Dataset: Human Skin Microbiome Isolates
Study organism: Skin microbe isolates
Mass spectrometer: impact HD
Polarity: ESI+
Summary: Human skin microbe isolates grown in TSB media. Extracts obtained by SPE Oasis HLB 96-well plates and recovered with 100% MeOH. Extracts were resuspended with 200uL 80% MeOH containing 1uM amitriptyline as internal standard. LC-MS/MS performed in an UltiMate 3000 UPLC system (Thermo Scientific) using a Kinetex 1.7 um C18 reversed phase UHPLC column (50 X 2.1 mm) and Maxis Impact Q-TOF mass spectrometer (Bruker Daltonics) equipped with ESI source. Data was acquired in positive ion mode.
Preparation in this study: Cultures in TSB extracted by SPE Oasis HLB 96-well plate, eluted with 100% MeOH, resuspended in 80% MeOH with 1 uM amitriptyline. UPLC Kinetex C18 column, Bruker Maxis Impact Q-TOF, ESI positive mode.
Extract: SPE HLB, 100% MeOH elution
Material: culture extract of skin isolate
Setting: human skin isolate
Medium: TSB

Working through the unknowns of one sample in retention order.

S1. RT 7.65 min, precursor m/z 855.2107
ions = [(855.208, 100, "precursor"), (431.078, 9, "C15H20NaO13+"), (430.087, 6, "C19H19NaO10+•"), (373.091, 7, "C19H17O8+"), (372.093, 6), (361.021, 8), (360.020, 9), (359.021, 13, "C11H12NaO12+"), (357.055, 15), (356.061, 17), (355.061, 28), (301.049, 7), (299.050, 15), (284.995, 6)]
Call: Best ion formula, uncertain: C42H40NaO18+. This scan alone may not settle the call. (p = 0.76)

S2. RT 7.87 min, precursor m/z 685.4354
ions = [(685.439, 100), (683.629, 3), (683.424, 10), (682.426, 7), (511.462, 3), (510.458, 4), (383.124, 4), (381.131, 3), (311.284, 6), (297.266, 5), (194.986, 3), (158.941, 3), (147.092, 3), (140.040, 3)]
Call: Best ion formula, uncertain: C42H63NaO4P+. This ion alone may not settle the call.

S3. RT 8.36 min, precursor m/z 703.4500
ions = [(703.457, 11), (701.407, 25), (663.456, 52, "C42H64O4P+ loss of HNaO"), (608.388, 13), (607.390, 92), (552.326, 9), (551.327, 98), (535.469, 6), (509.451, 13), (495.265, 100), (439.197, 13), (383.137, 9), (226.933, 8), (194.983, 89)]
Call: Best ion formula, uncertain: C42H65NaO5P+. This scan alone may not settle the call. (p = 0.83)

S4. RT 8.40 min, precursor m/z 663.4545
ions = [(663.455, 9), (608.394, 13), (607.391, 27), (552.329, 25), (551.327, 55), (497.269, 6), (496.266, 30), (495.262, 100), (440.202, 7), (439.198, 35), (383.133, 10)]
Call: Ion formula C42H64O4P+; adduct and structure open. This scan alone may not settle the call.

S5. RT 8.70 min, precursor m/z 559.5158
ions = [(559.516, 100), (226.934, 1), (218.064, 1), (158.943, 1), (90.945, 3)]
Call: Likely inorganic or metal-containing ion. (p = 0.80)

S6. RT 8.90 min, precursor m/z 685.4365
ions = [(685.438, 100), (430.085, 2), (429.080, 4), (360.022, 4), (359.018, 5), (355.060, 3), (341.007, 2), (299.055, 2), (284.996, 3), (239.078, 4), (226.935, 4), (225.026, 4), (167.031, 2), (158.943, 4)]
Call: Ion formula C42H63NaO4P+; adduct and structure open. This ion alone may not settle the call.

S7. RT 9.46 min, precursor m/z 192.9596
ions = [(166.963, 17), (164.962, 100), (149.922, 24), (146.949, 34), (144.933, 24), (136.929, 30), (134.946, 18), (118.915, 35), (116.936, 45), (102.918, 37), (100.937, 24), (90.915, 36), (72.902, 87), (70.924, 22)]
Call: Likely inorganic or metal-containing ion. (p = 0.80)

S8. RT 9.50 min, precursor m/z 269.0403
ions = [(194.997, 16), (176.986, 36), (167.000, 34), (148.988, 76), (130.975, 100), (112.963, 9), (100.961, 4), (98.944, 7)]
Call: Likely inorganic or metal-containing ion. (p = 0.80)

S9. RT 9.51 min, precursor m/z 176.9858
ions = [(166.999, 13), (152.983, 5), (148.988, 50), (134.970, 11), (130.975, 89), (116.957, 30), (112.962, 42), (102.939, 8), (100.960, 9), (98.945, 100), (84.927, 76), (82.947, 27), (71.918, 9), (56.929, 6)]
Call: Likely inorganic or metal-containing ion. (p = 0.80)

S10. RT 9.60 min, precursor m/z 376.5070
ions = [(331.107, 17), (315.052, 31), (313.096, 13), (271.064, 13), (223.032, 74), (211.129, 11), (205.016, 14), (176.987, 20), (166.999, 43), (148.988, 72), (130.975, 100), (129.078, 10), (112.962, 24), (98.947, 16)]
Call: Likely inorganic or metal-containing ion. This scan alone may not settle the call. (p = 0.78)

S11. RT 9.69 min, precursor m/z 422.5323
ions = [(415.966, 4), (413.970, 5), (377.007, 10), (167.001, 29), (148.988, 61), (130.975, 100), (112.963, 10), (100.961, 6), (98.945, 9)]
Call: Likely inorganic or metal-containing ion. (p = 0.80)

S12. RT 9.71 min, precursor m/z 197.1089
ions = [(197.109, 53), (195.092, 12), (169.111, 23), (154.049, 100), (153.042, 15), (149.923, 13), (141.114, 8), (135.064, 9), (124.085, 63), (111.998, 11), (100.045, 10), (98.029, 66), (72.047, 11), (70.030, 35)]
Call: Likely inorganic or metal-containing ion. This scan alone may not settle the call. (p = 0.76)

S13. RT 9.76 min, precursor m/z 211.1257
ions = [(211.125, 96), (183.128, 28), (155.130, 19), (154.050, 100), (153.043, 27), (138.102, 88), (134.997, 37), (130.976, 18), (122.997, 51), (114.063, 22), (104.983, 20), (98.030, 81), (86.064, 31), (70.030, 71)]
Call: Unassigned.
